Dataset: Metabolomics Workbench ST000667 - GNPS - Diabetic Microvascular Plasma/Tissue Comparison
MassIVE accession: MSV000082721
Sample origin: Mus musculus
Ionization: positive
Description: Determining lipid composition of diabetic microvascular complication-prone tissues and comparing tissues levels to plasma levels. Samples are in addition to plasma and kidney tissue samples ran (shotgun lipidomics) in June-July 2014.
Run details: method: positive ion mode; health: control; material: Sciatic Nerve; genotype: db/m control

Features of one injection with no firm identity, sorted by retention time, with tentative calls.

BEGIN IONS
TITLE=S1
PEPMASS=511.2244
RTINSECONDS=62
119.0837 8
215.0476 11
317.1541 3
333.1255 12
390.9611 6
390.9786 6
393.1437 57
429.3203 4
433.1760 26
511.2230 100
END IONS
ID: Ranked ion formulas (unconfirmed): C28H35N2O5S+ (score 0.09, explains 61%).

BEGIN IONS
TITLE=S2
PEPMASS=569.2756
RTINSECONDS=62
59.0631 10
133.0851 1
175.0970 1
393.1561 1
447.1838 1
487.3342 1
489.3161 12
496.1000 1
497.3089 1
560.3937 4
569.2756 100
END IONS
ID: Tentative composition C24H50KO10S+. This ion alone may not settle the call.

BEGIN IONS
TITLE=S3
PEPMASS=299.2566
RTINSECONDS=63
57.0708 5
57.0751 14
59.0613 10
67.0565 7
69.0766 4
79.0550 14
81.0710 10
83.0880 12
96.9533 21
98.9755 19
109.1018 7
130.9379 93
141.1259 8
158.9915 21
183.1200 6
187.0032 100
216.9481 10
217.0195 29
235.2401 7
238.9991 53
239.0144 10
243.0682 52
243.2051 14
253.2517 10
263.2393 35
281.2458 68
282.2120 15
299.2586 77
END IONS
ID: Losses from the precursor: CH2O2 to 253.2517. Tentative composition C18H35O3+. Much of the strong signal is not assigned to this ion.
